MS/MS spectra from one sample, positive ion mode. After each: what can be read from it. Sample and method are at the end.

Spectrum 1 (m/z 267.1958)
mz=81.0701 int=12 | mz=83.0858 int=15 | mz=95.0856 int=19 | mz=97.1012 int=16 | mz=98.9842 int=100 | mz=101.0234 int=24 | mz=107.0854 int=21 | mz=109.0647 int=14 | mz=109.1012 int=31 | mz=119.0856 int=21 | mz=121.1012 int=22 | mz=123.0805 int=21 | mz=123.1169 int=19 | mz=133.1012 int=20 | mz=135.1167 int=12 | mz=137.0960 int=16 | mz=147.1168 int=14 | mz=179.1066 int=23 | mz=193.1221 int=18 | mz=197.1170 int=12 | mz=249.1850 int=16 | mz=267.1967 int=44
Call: Composition C16H27O3+; not identified further. (p = 0.98). Eluted at 9.7 min.
Peaks: m/z 267.1967 precursor; m/z 249.1850 C16H25O2+ (H2O lost); m/z 197.1170 C11H17O3+ (C5H10 lost); m/z 193.1221 C12H17O2+ (C4H10O lost); m/z 179.1066 C11H15O2+ (C5H12O lost); m/z 147.1168 C11H15+ (C5H12O3 lost); m/z 137.0960 C9H13O+ (C7H14O2 lost); m/z 135.1167 C10H15+ (C6H12O3 lost); m/z 133.1012 C10H13+ (C6H14O3 lost); m/z 123.1169 C9H15+ (C7H12O3 lost); m/z 123.0805 C8H11O+ (C8H16O2 lost); m/z 121.1012 C9H13+ (C7H14O3 lost); m/z 119.0856 C9H11+ (C7H16O3 lost); m/z 109.1012 C8H13+ (C8H14O3 lost); m/z 109.0647 C7H9O+ (C9H18O2 lost); m/z 107.0854 C8H11+ (C8H16O3 lost); m/z 101.0234 C4H5O3+ (C12H22 lost); m/z 97.1012 C7H13+ (C9H14O3 lost); m/z 95.0856 C7H11+ (C9H16O3 lost); m/z 83.0858 C6H11+ (C10H16O3 lost); m/z 81.0701 C6H9+ (C10H18O3 lost)

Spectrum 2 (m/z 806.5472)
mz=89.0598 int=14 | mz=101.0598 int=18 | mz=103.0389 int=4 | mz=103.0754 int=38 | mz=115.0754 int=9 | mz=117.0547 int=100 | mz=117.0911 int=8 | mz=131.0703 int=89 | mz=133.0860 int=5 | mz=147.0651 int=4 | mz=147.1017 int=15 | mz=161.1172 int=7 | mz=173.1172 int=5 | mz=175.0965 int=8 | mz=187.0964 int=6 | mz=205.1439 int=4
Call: Fragments with one fitting formula: 161.1172 C8H17O3+, 147.1017 C7H15O3+, 133.0860 C6H13O3+, 131.0703 C6H11O3+, 117.0911 C6H13O2+, 117.0547 C5H9O3+, 115.0754 C6H11O2+, 103.0754 C5H11O2+, 101.0598 C5H9O2+, 89.0598 C4H9O2+. Formula: undetermined. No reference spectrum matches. Eluted at 8.9 min.

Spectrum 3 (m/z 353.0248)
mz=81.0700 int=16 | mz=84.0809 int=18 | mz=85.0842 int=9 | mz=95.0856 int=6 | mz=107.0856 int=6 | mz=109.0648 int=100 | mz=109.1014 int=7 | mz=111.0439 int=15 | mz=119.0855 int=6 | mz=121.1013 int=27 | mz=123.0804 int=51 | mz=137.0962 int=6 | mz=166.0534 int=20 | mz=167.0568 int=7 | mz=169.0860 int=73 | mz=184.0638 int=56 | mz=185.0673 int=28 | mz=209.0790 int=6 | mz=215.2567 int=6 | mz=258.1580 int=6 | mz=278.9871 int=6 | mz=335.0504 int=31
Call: Fragments with one fitting formula: 137.0962 C9H13O+, 123.0804 C8H11O+, 121.1013 C9H13+, 119.0855 C9H11+, 111.0439 C6H7O2+, 109.1014 C8H13+, 109.0648 C7H9O+, 107.0856 C8H11+, 95.0856 C7H11+, 84.0809 C5H10N+, 81.0700 C6H9+. Formula: undetermined. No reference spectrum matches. Eluted at 8.9 min.

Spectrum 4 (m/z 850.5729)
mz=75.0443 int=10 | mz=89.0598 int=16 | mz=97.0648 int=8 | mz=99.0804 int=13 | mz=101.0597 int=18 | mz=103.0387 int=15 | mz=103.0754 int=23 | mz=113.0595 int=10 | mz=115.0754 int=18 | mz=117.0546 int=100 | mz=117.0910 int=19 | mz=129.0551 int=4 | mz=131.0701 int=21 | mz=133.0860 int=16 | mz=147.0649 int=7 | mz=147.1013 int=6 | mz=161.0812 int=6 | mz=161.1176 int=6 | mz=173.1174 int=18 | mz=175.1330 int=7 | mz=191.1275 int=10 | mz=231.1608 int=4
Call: Fragments with one fitting formula: 173.1174 C9H17O3+, 161.1176 C8H17O3+, 161.0812 C7H13O4+, 147.1013 C7H15O3+, 133.0860 C6H13O3+, 131.0701 C6H11O3+, 117.0910 C6H13O2+, 117.0546 C5H9O3+, 115.0754 C6H11O2+, 113.0595 C6H9O2+, 103.0754 C5H11O2+, 103.0387 C4H7O3+, 101.0597 C5H9O2+, 99.0804 C6H11O+, 97.0648 C6H9O+, 89.0598 C4H9O2+, 75.0443 C3H7O2+. Formula: undetermined. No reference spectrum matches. Eluted at 9.0 min.

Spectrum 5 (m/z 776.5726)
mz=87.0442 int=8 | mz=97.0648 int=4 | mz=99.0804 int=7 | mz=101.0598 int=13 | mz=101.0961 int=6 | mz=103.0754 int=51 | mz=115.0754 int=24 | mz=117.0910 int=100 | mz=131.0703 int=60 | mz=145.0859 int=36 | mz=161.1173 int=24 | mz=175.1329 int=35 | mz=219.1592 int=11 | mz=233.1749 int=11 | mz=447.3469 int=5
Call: C38H82NO14+; most likely C38H78O14 as [M+NH4]+. No structure assigned. (p = 0.77). Eluted at 9.8 min.
Ranked candidates for C38H78O14 [M+NH4]+: CCOCC(O)COC(C)COC(C)COC(C)COC(C)COC(C)COC(C)COC(C)COC(C)COC(C)COC(C)COC(C)CO: 0.13; CC(O)COC(C)COC(C)COC(C)COC(C)COC(C)COC(C)COC(C)COC(C)COC(C)COC(C)COC(C)COCCO (in silico): 0.08; CC(CO)OCC(C)OCC(C)OCC(C)OCC(C)OCC(C)OCC(C)OCC(C)OCC(C)OCC(C)OCC(C)OCC(C)OCCO (in silico): 0.06; other: 0.73
Peaks: m/z 233.1749 C12H25O4+; m/z 219.1592 C11H23O4+; m/z 175.1329 C9H19O3+; m/z 161.1173 C8H17O3+; m/z 145.0859 C7H13O3+; m/z 131.0703 C6H11O3+; m/z 117.0910 C6H13O2+; m/z 115.0754 C6H11O2+; m/z 103.0754 C5H11O2+; m/z 101.0961 C6H13O+; m/z 101.0598 C5H9O2+; m/z 99.0804 C6H11O+; m/z 97.0648 C6H9O+; m/z 87.0442 C4H7O2+

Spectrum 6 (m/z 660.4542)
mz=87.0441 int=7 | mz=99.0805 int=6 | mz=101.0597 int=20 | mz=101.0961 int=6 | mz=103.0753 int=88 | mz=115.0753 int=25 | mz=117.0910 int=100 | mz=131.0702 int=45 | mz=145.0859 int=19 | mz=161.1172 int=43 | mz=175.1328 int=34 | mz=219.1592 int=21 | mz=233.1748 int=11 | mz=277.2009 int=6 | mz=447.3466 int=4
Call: C31H66NO13+; most likely C31H62O13 as [M+NH4]+. No structure assigned. A better scan would help confirm this. (p = 0.82). Eluted at 9.1 min.
Peaks: m/z 277.2009 C14H29O5+; m/z 233.1748 C12H25O4+; m/z 219.1592 C11H23O4+; m/z 175.1328 C9H19O3+; m/z 161.1172 C8H17O3+; m/z 145.0859 C7H13O3+; m/z 131.0702 C6H11O3+; m/z 117.0910 C6H13O2+; m/z 115.0753 C6H11O2+; m/z 103.0753 C5H11O2+; m/z 101.0961 C6H13O+; m/z 101.0597 C5H9O2+; m/z 99.0805 C6H11O+; m/z 87.0441 C4H7O2+

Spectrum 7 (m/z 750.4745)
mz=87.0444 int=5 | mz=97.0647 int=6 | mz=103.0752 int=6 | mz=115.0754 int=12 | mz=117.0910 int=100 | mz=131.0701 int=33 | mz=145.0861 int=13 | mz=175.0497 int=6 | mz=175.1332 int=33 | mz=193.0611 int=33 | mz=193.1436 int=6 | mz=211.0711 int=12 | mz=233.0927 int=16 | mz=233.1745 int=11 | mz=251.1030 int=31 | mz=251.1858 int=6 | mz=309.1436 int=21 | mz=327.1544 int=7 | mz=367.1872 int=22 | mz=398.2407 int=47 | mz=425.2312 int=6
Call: Fragments with one fitting formula: 145.0861 C7H13O3+, 131.0701 C6H11O3+, 117.0910 C6H13O2+, 115.0754 C6H11O2+, 103.0752 C5H11O2+, 97.0647 C6H9O+, 87.0444 C4H7O2+. Formula: undetermined. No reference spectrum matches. Eluted at 9.4 min.

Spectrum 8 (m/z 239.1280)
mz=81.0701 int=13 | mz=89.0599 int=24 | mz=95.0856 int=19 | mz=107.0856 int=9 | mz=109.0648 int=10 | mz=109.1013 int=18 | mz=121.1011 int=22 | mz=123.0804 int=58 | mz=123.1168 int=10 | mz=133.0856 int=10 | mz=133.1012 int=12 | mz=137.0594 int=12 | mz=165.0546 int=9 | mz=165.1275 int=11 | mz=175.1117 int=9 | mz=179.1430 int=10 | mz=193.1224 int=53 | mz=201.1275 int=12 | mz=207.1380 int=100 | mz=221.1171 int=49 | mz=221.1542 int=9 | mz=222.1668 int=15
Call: C13H19O4+; most likely C13H18O4 as [M+H]+. No structure assigned. (p = 0.92). Eluted at 9.9 min.
Peaks: m/z 221.1171 C13H17O3+ (H2O lost); m/z 193.1224 C12H17O2+ (CH2O2 lost); m/z 175.1117 C12H15O+ (CH2O2 + H2O lost); m/z 165.1275 C11H17O+ (C2H2O3 lost); m/z 165.0546 C9H9O3+ (C4H10O lost); m/z 137.0594 C8H9O2+ (C5H10O2 lost); m/z 133.1012 C10H13+ (C3H6O4 lost); m/z 133.0856 C6H13O3+ (C7H6O lost); m/z 123.1168 C9H15+ (C4H4O4 lost); m/z 123.0804 C8H11O+ (C5H8O3 lost); m/z 121.1011 C9H13+ (C4H6O4 lost); m/z 109.1013 C8H13+ (C5H6O4 lost); m/z 109.0648 C7H9O+ (C6H10O3 lost); m/z 107.0856 C8H11+ (C5H8O4 lost); m/z 95.0856 C7H11+ (C6H8O4 lost); m/z 89.0599 C4H9O2+ (C9H10O2 lost); m/z 81.0701 C6H9+ (C7H10O4 lost)

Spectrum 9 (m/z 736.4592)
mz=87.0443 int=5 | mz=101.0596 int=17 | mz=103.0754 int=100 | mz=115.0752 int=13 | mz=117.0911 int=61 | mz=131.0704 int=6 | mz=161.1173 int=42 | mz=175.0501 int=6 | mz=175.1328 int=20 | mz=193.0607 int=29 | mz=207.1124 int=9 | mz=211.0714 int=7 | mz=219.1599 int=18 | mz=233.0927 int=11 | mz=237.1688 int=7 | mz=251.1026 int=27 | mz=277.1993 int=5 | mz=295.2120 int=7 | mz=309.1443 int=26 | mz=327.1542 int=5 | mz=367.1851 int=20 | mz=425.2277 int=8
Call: Fragments with one fitting formula: 161.1173 C8H17O3+, 131.0704 C6H11O3+, 117.0911 C6H13O2+, 115.0752 C6H11O2+, 103.0754 C5H11O2+, 101.0596 C5H9O2+. Formula: undetermined. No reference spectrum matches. Eluted at 9.0 min.

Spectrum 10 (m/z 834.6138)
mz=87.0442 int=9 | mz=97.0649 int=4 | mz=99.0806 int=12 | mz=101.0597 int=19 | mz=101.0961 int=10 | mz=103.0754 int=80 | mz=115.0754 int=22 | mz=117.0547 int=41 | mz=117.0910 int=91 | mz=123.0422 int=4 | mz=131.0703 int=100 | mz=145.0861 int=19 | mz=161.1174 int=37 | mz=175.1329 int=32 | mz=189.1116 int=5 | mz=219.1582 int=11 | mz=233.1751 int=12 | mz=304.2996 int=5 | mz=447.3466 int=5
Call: Best ion formula, uncertain: C41H88NO15+. (p = 0.54). Eluted at 10.1 min.
Ranked candidates for C41H84O15 [M+NH4]+: CCOCC(O)COC(C)COC(C)COC(C)COC(C)COC(C)COC(C)COC(C)COC(C)COC(C)COC(C)COC(C)COC(C)CO: 0.09; CC(O)COC(C)COC(C)COC(C)COC(C)COC(C)COC(C)COC(C)COC(C)COC(C)COC(C)COC(C)COC(C)COCCO (in silico): 0.09; other: 0.82
Peaks: m/z 447.3466 C28H47O4+; m/z 304.2996 C21H38N+; m/z 233.1751 C12H25O4+; m/z 189.1116 C9H17O4+; m/z 175.1329 C9H19O3+; m/z 161.1174 C8H17O3+; m/z 145.0861 C7H13O3+; m/z 131.0703 C6H11O3+; m/z 117.0910 C6H13O2+; m/z 117.0547 C5H9O3+; m/z 115.0754 C6H11O2+; m/z 103.0754 C5H11O2+; m/z 101.0961 C6H13O+; m/z 101.0597 C5H9O2+; m/z 99.0806 C6H11O+; m/z 97.0649 C6H9O+; m/z 87.0442 C4H7O2+

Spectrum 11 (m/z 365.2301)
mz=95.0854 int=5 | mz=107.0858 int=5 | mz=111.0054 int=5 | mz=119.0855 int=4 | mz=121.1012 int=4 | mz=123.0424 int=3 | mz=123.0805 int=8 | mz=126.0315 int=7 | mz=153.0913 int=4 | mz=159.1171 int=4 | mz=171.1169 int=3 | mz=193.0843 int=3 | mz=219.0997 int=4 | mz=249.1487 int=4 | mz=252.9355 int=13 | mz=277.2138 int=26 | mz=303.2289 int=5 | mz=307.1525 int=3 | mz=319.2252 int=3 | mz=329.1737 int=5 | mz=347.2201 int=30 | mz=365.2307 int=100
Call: Best ion formula, uncertain: C19H34NaO5+. (p = 0.54). Eluted at 9.6 min.
Ranked candidates for C19H34O5 [M+Na]+: CCC1OC(=O)CC(O)C(C)C(O)C(C)CCC(=O)C(C)CC1C: 0.17; CC1CCCC(O)CCCOC(=O)CC(O)C(C)(C)C(=O)C(C)C1: 0.08; CC1CCCOC(=O)CC(O)C(C)C(=O)C(C)C(O)C(C)CCC1: 0.03; other: 0.72
Peaks: m/z 365.2307 precursor; m/z 347.2201 C19H32NaO4+ (H2O lost); m/z 319.2252 C18H32NaO3+ (CH2O2 lost); m/z 307.1525 C15H24NaO5+ (C4H10 lost); m/z 303.2289 C18H32NaO2+ (CH2O3 lost); m/z 277.2138 C16H30NaO2+ (C3H4O3 lost); m/z 219.0997 C11H16NaO3+ (C8H18O2 lost); m/z 193.0843 C9H14NaO3+ (C10H20O2 lost); m/z 171.1169 C13H15+ (C6H19NaO5 lost); m/z 159.1171 C12H15+; m/z 153.0913 C9H13O2+; m/z 126.0315 C6H6O3+•; m/z 123.0805 C8H11O+; m/z 123.0424 C5H8NaO2+; m/z 121.1012 C9H13+; m/z 119.0855 C9H11+; m/z 111.0054 C3H4NaO3+; m/z 107.0858 C8H11+; m/z 95.0854 C7H11+

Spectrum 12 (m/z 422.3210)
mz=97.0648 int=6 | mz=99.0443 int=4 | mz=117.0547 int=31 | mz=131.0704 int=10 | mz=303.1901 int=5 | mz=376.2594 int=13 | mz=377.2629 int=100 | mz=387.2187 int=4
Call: Neutral losses: C2H7N to 377.2629. Fragments with one fitting formula: 131.0704 C6H11O3+, 117.0547 C5H9O3+, 97.0648 C6H9O+. Formula: undetermined. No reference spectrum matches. Eluted at 9.5 min.

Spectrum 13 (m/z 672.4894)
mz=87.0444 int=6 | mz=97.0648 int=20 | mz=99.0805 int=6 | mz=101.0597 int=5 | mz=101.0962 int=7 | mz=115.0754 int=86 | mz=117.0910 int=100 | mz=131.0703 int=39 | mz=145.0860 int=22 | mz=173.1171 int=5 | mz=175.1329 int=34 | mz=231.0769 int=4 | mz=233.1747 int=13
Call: C33H70NO12+; most likely C33H66O12 as [M+NH4]+. No structure assigned. (p = 0.83). Eluted at 9.8 min.
Ranked candidates for C33H66O12 [M+NH4]+: CC(O)COC(C)COC(C)COC(C)COC(C)COC(C)COC(C)COC(C)COC(C)COC(C)COCC1CO1 (in silico): 0.13; other: 0.87
Peaks: m/z 233.1747 C12H25O4+; m/z 175.1329 C9H19O3+; m/z 173.1171 C9H17O3+; m/z 145.0860 C7H13O3+; m/z 131.0703 C6H11O3+; m/z 117.0910 C6H13O2+; m/z 115.0754 C6H11O2+; m/z 101.0962 C6H13O+; m/z 101.0597 C5H9O2+; m/z 99.0805 C6H11O+; m/z 97.0648 C6H9O+; m/z 87.0444 C4H7O2+

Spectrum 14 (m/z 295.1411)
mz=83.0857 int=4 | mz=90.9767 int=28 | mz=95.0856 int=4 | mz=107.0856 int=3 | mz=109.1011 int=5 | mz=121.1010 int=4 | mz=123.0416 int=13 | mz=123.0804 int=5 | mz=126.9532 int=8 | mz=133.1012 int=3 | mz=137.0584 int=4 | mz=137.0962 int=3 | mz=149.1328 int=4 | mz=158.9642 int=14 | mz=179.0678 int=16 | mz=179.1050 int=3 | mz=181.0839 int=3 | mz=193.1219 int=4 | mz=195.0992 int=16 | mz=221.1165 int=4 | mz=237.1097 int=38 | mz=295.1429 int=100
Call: Fragments with one fitting formula: 149.1328 C11H17+, 137.0962 C9H13O+, 133.1012 C10H13+, 123.0804 C8H11O+, 121.1010 C9H13+, 109.1011 C8H13+, 107.0856 C8H11+, 95.0856 C7H11+, 83.0857 C6H11+. Formula: undetermined. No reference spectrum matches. Eluted at 10.3 min.

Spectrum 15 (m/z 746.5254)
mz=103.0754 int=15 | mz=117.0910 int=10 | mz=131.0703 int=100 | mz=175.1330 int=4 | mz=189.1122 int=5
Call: C36H76NO14+; most likely C36H72O14 as [M+NH4]+. No structure assigned. (p = 0.74). Eluted at 9.8 min.
Ranked candidates for C36H72O14 [M+NH4]+: CC(O)COC(C)COC(C)COC(C)COC(C)COC(C)COC(C)COC(C)COC(C)COC(C)COC(C)COC(C)C(=O)O (in silico): 0.10; CC(O)COC(C)COC(C)COC(C)COC(C)COC(C)COC(C)COC(C)COC(C)COC(C)COC(C)COCCC(=O)O: 0.05; other: 0.85
Peaks: m/z 189.1122 C9H17O4+; m/z 175.1330 C9H19O3+; m/z 131.0703 C6H11O3+; m/z 117.0910 C6H13O2+; m/z 103.0754 C5H11O2+

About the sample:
Source given for the study: environmental samples
MS platform: Q Exactive
Study design: Marine dissolved organic matter was extracted from seawater at Ocean Station Papa during the EXPORTS 2018 cruise. Dark bioassay incubations were sampled at initial and stationary phases to track changes in organic matter composition and bacterioplankton. The design compares initial and final time points within incubation experiments.
Setting: dark incubation experiment
Extract: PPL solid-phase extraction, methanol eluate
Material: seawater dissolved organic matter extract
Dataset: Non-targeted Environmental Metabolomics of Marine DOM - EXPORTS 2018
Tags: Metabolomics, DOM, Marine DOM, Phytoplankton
